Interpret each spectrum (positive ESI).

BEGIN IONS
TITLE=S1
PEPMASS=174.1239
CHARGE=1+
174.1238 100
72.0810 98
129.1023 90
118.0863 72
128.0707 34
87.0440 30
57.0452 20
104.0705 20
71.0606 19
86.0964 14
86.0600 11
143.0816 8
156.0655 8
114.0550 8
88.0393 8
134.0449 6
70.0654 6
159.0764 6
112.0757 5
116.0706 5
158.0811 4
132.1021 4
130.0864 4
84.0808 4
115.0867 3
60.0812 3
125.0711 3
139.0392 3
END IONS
Ion C7H16N3O2+, likely [M+H]+ of C7H15N3O2; structure open. Estimated probability 0.80. RT = 0.4 min.
Peaks: 174.1238 C7H16N3O2+ (precursor); 143.0816 C6H11N2O2+; 129.1023 C6H13N2O+; 128.0707 C6H10NO2+; 118.0863 C5H12NO2+; 116.0706 C5H10NO2+; 114.0550 C5H8NO2+; 112.0757 C6H10NO+; 104.0705 C4H10NO2+; 88.0393 C3H6NO2+; 87.0440 C4H7O2+; 86.0964 C5H12N+; 86.0600 C4H8NO+; 72.0810 C4H10N+; 71.0606 C3H7N2+; 70.0654 C4H8N+; 57.0452 C2H5N2+
Ranked candidates for C7H15N3O2 [M+H]+: CN=C(N)NC(C(=O)O)C(C)C (in silico), p=0.05; CN=C(NC)NCCCC(=O)O (in silico), p=0.04; NIO, CC(=N)NCCCC(N)C(=O)O, p=0.04; something else, p=0.87

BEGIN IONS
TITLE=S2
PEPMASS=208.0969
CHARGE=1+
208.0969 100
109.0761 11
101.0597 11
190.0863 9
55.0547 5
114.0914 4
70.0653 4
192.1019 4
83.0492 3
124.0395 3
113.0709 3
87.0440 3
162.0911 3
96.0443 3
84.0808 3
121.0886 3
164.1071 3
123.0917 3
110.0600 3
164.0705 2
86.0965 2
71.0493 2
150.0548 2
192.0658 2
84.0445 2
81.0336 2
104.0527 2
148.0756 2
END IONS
Ion C11H14NO3+, likely [M+H]+ of C11H13NO3; structure open. Estimated probability 0.76. RT = 0.4 min.
Peaks: 208.0969 C11H14NO3+ (precursor); 192.0658 C10H10NO3+; 190.0863 C11H12NO2+; 164.1071 C10H14NO+; 164.0705 C9H10NO2+; 162.0911 C10H12NO+; 150.0548 C8H8NO2+; 148.0756 C9H10NO+; 124.0395 C6H6NO2+; 121.0886 C8H11N+•; 110.0600 C6H8NO+; 101.0597 C5H9O2+; 96.0443 C5H6NO+; 87.0440 C4H7O2+; 84.0808 C5H10N+; 84.0445 C4H6NO+; 83.0492 C5H7O+; 81.0336 C5H5O+; 71.0493 C4H7O+; 70.0653 C4H8N+; 55.0547 C4H7+

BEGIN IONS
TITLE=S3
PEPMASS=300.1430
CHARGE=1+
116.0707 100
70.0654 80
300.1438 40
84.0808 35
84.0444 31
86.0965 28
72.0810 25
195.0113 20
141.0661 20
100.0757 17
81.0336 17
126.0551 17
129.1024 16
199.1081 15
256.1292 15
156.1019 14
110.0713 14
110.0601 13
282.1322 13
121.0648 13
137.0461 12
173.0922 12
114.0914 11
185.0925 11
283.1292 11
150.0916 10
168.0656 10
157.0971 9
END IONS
Best ion formula, uncertain: C14H22NO6+. This scan alone may not settle the call. Estimated probability 0.51. RT = 0.4 min.
Peaks: 300.1438 C14H22NO6+ (precursor); 168.0656 C8H10NO3+; 156.1019 C8H14NO2+; 150.0916 C9H12NO+; 126.0551 C6H8NO2+; 121.0648 C8H9O+; 116.0707 C5H10NO2+; 114.0914 C6H12NO+; 110.0601 C6H8NO+; 100.0757 C5H10NO+; 86.0965 C5H12N+; 84.0808 C5H10N+; 84.0444 C4H6NO+; 81.0336 C5H5O+; 72.0810 C4H10N+; 70.0654 C4H8N+

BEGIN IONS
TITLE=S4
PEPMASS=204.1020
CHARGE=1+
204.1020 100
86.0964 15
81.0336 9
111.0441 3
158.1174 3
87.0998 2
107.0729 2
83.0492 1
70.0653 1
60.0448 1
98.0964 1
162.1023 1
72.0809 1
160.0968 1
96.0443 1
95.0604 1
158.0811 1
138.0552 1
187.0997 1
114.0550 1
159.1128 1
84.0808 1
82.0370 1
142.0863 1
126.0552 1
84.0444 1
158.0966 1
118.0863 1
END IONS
Best ion formula, uncertain: C12H14NO2+. RT = 0.4 min

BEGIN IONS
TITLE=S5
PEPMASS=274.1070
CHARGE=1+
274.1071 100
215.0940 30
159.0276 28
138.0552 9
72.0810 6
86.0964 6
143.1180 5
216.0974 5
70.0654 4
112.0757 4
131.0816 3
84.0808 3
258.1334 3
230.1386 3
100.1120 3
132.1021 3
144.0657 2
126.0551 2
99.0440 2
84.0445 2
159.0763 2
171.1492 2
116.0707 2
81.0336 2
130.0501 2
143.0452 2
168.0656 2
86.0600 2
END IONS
Low-mass fragments fit 168.0656 C8H10NO3+, 144.0657 C6H10NO3+, 143.1180 C7H15N2O+, 138.0552 C7H8NO2+, 132.1021 C6H14NO2+, 131.0816 C5H11N2O2+, 130.0501 C5H8NO3+, 126.0551 C6H8NO2+, 116.0707 C5H10NO2+, 112.0757 C6H10NO+, 100.1120 C6H14N+, 99.0440 C5H7O2+, 86.0964 C5H12N+, 86.0600 C4H8NO+, 84.0808 C5H10N+, 84.0445 C4H6NO+, 81.0336 C5H5O+, 72.0810 C4H10N+, 70.0654 C4H8N+. RT = 0.4 min

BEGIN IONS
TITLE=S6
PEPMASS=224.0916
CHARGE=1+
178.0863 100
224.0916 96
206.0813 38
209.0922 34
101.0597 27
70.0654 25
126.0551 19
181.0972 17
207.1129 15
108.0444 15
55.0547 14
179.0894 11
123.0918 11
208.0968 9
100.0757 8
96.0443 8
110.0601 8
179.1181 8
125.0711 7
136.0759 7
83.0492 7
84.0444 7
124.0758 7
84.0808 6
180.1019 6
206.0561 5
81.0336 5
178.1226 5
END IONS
Ion C11H14NO4+, likely [M+H]+ of C11H13NO4; structure open. Estimated probability 0.80. RT = 0.4 min.
Peaks: 224.0916 C11H14NO4+ (precursor); 206.0813 C11H12NO3+; 180.1019 C10H14NO2+; 178.0863 C10H12NO2+; 136.0759 C8H10NO+; 126.0551 C6H8NO2+; 124.0758 C7H10NO+; 110.0601 C6H8NO+; 108.0444 C6H6NO+; 101.0597 C5H9O2+; 100.0757 C5H10NO+; 96.0443 C5H6NO+; 84.0808 C5H10N+; 84.0444 C4H6NO+; 83.0492 C5H7O+; 81.0336 C5H5O+; 70.0654 C4H8N+; 55.0547 C4H7+

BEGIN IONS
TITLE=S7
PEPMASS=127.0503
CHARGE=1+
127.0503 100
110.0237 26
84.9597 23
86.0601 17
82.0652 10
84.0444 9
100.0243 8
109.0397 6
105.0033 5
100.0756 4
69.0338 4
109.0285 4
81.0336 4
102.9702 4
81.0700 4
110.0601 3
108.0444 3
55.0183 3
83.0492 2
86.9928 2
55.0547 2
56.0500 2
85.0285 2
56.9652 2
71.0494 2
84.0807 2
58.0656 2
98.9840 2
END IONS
Tentatively Thymine, Cc1cnc(O)nc1O (C5H6N2O2, [M+H]+). RT = 0.4 min

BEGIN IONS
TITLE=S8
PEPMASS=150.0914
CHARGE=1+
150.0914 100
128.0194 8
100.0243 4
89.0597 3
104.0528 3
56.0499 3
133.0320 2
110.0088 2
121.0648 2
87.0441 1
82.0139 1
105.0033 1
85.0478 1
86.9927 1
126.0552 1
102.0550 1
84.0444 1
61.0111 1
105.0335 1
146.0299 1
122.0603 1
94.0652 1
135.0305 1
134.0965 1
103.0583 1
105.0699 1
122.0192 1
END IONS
Ion formula C9H12NO+; adduct and structure open. Another ion of the same compound would help confirm this. RT = 0.4 min

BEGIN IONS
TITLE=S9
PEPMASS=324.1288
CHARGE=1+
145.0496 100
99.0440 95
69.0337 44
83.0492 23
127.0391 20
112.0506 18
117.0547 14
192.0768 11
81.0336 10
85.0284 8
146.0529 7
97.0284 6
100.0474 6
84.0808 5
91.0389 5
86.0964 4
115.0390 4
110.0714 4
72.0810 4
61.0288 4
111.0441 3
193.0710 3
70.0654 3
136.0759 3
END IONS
Best ion formula, uncertain: C12H22NO9+. Estimated probability 0.58. RT = 0.4 min.
Peaks: 145.0496 C6H9O4+; 127.0391 C6H7O3+; 117.0547 C5H9O3+; 115.0390 C5H7O3+; 99.0440 C5H7O2+; 97.0284 C5H5O2+; 91.0389 C3H7O3+; 85.0284 C4H5O2+; 83.0492 C5H7O+; 81.0336 C5H5O+; 69.0337 C4H5O+

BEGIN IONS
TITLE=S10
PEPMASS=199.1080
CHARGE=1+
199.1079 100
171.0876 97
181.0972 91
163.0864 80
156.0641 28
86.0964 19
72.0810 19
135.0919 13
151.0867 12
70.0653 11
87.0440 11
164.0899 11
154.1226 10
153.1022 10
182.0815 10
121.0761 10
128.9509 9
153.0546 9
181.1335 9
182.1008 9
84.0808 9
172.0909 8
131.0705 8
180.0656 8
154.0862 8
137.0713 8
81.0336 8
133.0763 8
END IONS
Ion C9H15N2O3+, likely [M+H]+ of C9H14N2O3; structure open. Estimated probability 0.89. RT = 0.5 min.
Peaks: 199.1079 C9H15N2O3+ (precursor); 182.0815 C9H12NO3+; 181.0972 C9H13N2O2+; 163.0864 C9H11N2O+; 154.0862 C8H12NO2+; 153.1022 C8H13N2O+; 153.0546 C8H9O3+; 151.0867 C8H11N2O+; 137.0713 C7H9N2O+; 135.0919 C8H11N2+; 133.0763 C8H9N2+; 131.0705 C6H11O3+; 121.0761 C7H9N2+; 87.0440 C4H7O2+; 86.0964 C5H12N+; 84.0808 C5H10N+; 81.0336 C5H5O+; 72.0810 C4H10N+; 70.0653 C4H8N+
Ranked candidates for C9H14N2O3 [M+H]+: 2-Methyl-3-(2',3',4'-trihydroxybutyl)pyrazine, Cc1nccnc1CC(O)C(O)CO, p=0.08; 4-(6-methylpyrazin-2-yl)butane-1,2,3-triol, Cc1cncc(CC(O)C(O)CO)n1, p=0.04; something else, p=0.88

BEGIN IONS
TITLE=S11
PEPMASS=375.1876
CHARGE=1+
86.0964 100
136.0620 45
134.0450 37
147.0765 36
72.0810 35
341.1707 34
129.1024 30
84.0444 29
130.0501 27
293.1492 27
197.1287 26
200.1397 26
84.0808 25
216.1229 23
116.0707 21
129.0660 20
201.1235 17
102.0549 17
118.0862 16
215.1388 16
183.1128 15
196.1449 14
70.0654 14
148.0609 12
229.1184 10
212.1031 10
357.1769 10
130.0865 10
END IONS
[M+H]+ of C15H26N4O7; a weak lead is Leu-Asp-Gln, CC(C)CC(N)C(=O)NC(CC(=O)O)C(=O)NC(CCC(N)=O)C(=O)O or something close to it. Estimated probability 0.52. RT = 0.5 min.
Peaks: 357.1769 C15H25N4O6+; 229.1184 C10H17N2O4+; 216.1229 C10H18NO4+; 215.1388 C10H19N2O3+; 212.1031 C9H14N3O3+; 201.1235 C9H17N2O3+; 200.1397 C9H18N3O2+; 197.1287 C10H17N2O2+; 196.1449 C10H18N3O+; 183.1128 C9H15N2O2+; 148.0609 C5H10NO4+; 147.0765 C5H11N2O3+; 134.0450 C4H8NO4+; 130.0865 C6H12NO2+; 130.0501 C5H8NO3+; 129.1024 C6H13N2O+; 129.0660 C5H9N2O2+; 118.0862 C5H12NO2+; 116.0707 C5H10NO2+; 102.0549 C4H8NO2+; 86.0964 C5H12N+; 84.0808 C5H10N+; 84.0444 C4H6NO+; 72.0810 C4H10N+; 70.0654 C4H8N+

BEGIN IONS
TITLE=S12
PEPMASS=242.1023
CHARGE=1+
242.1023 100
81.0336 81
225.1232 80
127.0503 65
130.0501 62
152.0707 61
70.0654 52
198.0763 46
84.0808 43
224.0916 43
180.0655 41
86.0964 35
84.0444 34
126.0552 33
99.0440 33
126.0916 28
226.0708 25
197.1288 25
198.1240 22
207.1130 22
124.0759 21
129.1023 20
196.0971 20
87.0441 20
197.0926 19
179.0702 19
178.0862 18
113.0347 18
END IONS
Ion C11H16NO5+, likely [M+H]+ of C11H15NO5; structure open. Estimated probability 0.86. RT = 0.5 min.
Peaks: 242.1023 C11H16NO5+ (precursor); 226.0708 C10H12NO5+; 224.0916 C11H14NO4+; 198.0763 C9H12NO4+; 196.0971 C10H14NO3+; 180.0655 C9H10NO3+; 179.0702 C10H11O3+; 178.0862 C10H12NO2+; 152.0707 C8H10NO2+; 130.0501 C5H8NO3+; 126.0916 C7H12NO+; 126.0552 C6H8NO2+; 124.0759 C7H10NO+; 99.0440 C5H7O2+; 87.0441 C4H7O2+; 86.0964 C5H12N+; 84.0808 C5H10N+; 84.0444 C4H6NO+; 81.0336 C5H5O+; 70.0654 C4H8N+
Ranked candidates for C11H15NO5 [M+H]+: 2-[[(2E,4E)-hexa-2,4-dienoyl]amino]pentanedioic acid, CC=CC=CC(=O)NC(CCC(=O)O)C(=O)O, p=0.31; O=C(O)CCCC(NCc1ccco1)C(=O)O, p=0.07; O=C(O)CC=CCC(=O)N1CCCC1C(=O)O (in silico), p=0.04; something else, p=0.58

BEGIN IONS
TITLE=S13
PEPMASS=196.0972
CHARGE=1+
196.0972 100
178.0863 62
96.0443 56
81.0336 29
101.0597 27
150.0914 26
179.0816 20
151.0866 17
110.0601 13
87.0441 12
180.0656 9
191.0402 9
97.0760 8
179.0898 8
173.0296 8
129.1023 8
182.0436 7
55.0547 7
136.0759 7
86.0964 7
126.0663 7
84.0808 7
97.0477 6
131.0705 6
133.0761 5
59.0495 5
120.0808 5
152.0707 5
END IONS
Ion C10H14NO3+, likely [M+H]+ of C10H13NO3; structure open. Estimated probability 0.72. RT = 0.5 min.
Peaks: 196.0972 C10H14NO3+ (precursor); 180.0656 C9H10NO3+; 178.0863 C10H12NO2+; 152.0707 C8H10NO2+; 150.0914 C9H12NO+; 136.0759 C8H10NO+; 131.0705 C6H11O3+; 120.0808 C8H10N+; 110.0601 C6H8NO+; 101.0597 C5H9O2+; 96.0443 C5H6NO+; 87.0441 C4H7O2+; 84.0808 C5H10N+; 81.0336 C5H5O+; 59.0495 C3H7O+; 55.0547 C4H7+

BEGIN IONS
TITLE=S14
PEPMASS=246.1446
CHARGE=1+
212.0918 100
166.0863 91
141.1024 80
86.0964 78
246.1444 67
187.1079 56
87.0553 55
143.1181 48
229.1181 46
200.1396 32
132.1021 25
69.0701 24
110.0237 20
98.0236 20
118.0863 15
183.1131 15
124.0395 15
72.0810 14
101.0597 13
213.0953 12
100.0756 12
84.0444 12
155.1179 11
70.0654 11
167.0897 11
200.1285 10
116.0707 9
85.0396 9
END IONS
Ion C10H20N3O4+, likely [M+H]+ of C10H19N3O4; structure open. Likely class: Carboxylic acids and derivatives. Estimated probability 0.97. RT = 0.5 min.
Peaks: 246.1444 C10H20N3O4+ (precursor); 229.1181 C10H17N2O4+; 200.1396 C9H18N3O2+; 187.1079 C8H15N2O3+; 183.1131 C9H15N2O2+; 166.0863 C9H12NO2+; 155.1179 C8H15N2O+; 143.1181 C7H15N2O+; 141.1024 C7H13N2O+; 132.1021 C6H14NO2+; 124.0395 C6H6NO2+; 118.0863 C5H12NO2+; 116.0707 C5H10NO2+; 110.0237 C5H4NO2+; 101.0597 C5H9O2+; 100.0756 C5H10NO+; 98.0236 C4H4NO2+; 87.0553 C3H7N2O+; 86.0964 C5H12N+; 85.0396 C3H5N2O+; 84.0444 C4H6NO+; 72.0810 C4H10N+; 70.0654 C4H8N+; 69.0701 C5H9+
Ranked candidates for C10H19N3O4 [M+H]+: Asparaginyl-Isoleucine, CCC(C)C(NC(=O)C(N)CC(N)=O)C(=O)O, p=0.18; Asn-Leu, CC(C)CC(NC(=O)C(N)CC(N)=O)C(=O)O, p=0.04; something else, p=0.78

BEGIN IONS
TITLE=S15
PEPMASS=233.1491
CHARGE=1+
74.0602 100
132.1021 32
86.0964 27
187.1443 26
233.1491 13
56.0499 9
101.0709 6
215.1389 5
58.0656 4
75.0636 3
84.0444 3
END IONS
Ion C10H21N2O4+, likely [M+H]+ of C10H20N2O4; structure open. Estimated probability 0.98. RT = 0.5 min.
Peaks: 233.1491 C10H21N2O4+ (precursor); 215.1389 C10H19N2O3+; 187.1443 C9H19N2O2+; 132.1021 C6H14NO2+; 101.0709 C4H9N2O+; 86.0964 C5H12N+; 74.0602 C3H8NO+; 58.0656 C3H8N+; 56.0499 C3H6N+
Ranked candidates for C10H20N2O4 [M+H]+: Threonylleucine, CC(C)CC(NC(=O)C(N)C(C)O)C(=O)O, p=0.30; Thr-Ile, CCC(C)C(NC(=O)C(N)C(C)O)C(=O)O, p=0.10; something else, p=0.60

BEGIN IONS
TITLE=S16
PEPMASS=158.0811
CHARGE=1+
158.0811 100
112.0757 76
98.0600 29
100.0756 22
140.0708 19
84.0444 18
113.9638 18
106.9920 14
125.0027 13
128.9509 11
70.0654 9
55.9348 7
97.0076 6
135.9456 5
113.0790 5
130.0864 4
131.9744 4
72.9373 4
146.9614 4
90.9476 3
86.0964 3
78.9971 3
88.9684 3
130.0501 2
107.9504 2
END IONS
Ion C7H12NO3+, likely [M+H]+ of C7H11NO3; structure open. Estimated probability 0.80. RT = 0.5 min.
Peaks: 158.0811 C7H12NO3+ (precursor); 140.0708 C7H10NO2+; 130.0864 C6H12NO2+; 112.0757 C6H10NO+; 100.0756 C5H10NO+; 98.0600 C5H8NO+; 84.0444 C4H6NO+; 70.0654 C4H8N+
Ranked candidates for C7H11NO3 [M+H]+: N-acetylproline, CC(=O)N1CCCC1C(=O)O, p=0.14; something else, p=0.86

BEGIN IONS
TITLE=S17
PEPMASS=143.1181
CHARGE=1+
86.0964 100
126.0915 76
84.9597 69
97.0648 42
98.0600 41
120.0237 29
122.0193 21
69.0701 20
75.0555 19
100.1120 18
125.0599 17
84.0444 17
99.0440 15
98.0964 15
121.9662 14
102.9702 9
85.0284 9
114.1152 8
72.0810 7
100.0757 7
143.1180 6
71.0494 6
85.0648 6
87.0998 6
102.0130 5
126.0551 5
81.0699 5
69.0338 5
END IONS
Best ion formula, uncertain: C7H15N2O+. Estimated probability 0.81. RT = 0.6 min.
Peaks: 143.1180 C7H15N2O+ (precursor); 126.0915 C7H12NO+; 100.1120 C6H14N+; 100.0757 C5H10NO+; 98.0964 C6H12N+; 98.0600 C5H8NO+; 97.0648 C6H9O+; 86.0964 C5H12N+; 85.0648 C5H9O+; 84.0444 C4H6NO+; 81.0699 C6H9+; 75.0555 C2H7N2O+; 72.0810 C4H10N+; 71.0494 C4H7O+; 69.0701 C5H9+; 69.0338 C4H5O+

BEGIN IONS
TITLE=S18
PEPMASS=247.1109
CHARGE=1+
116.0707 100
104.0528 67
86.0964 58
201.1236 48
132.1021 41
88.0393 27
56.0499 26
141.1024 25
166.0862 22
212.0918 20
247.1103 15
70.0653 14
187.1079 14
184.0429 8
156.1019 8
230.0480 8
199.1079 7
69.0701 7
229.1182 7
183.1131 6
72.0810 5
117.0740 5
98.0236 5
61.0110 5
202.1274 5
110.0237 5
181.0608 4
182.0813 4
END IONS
[M+H]+ of C10H18N2O3S; a weak lead is Methionylproline, CSCCC(N)C(=O)N1CCCC1C(=O)O or something close to it. Estimated probability 0.68. RT = 0.6 min.
Peaks: 247.1103 C10H19N2O3S+ (precursor); 201.1236 C9H17N2O3+; 199.1079 C9H15N2O3+; 187.1079 C8H15N2O3+; 184.0429 C8H10NO2S+; 183.1131 C9H15N2O2+; 182.0813 C9H12NO3+; 166.0862 C9H12NO2+; 156.1019 C8H14NO2+; 141.1024 C7H13N2O+; 132.1021 C6H14NO2+; 116.0707 C5H10NO2+; 110.0237 C5H4NO2+; 104.0528 C4H10NS+; 98.0236 C4H4NO2+; 88.0393 C3H6NO2+; 86.0964 C5H12N+; 72.0810 C4H10N+; 70.0653 C4H8N+; 69.0701 C5H9+; 61.0110 C2H5S+; 56.0499 C3H6N+
Ranked candidates for C10H18N2O3S [M+H]+: Methionylproline, CSCCC(N)C(=O)N1CCCC1C(=O)O, p=0.68; something else, p=0.32

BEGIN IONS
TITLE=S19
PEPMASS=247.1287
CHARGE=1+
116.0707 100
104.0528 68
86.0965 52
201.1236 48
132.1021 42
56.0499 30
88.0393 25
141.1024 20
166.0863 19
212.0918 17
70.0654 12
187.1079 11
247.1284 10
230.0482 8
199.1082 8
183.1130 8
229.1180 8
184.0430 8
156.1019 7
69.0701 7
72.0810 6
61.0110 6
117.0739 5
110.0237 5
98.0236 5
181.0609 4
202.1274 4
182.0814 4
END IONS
[M+H]+ of C10H18N2O5; a weak lead is Asp-Ile, CCC(C)C(NC(=O)C(N)CC(=O)O)C(=O)O or something close to it. Likely class: Carboxylic acids and derivatives. Estimated probability 0.63. RT = 0.6 min.
Peaks: 247.1284 C10H19N2O5+ (precursor); 229.1180 C10H17N2O4+; 212.0918 C10H14NO4+; 201.1236 C9H17N2O3+; 199.1082 C9H15N2O3+; 187.1079 C8H15N2O3+; 183.1130 C9H15N2O2+; 181.0609 C8H9N2O3+; 166.0863 C9H12NO2+; 156.1019 C8H14NO2+; 141.1024 C7H13N2O+; 132.1021 C6H14NO2+; 116.0707 C5H10NO2+; 110.0237 C5H4NO2+; 98.0236 C4H4NO2+; 88.0393 C3H6NO2+; 86.0965 C5H12N+; 72.0810 C4H10N+; 70.0654 C4H8N+; 69.0701 C5H9+; 56.0499 C3H6N+
Ranked candidates for C10H18N2O5 [M+H]+: Asp-Ile, CCC(C)C(NC(=O)C(N)CC(=O)O)C(=O)O, p=0.63; aspartylleucine, CC(C)CC(NC(=O)C(N)CC(=O)O)C(=O)O, p=0.11; something else, p=0.26
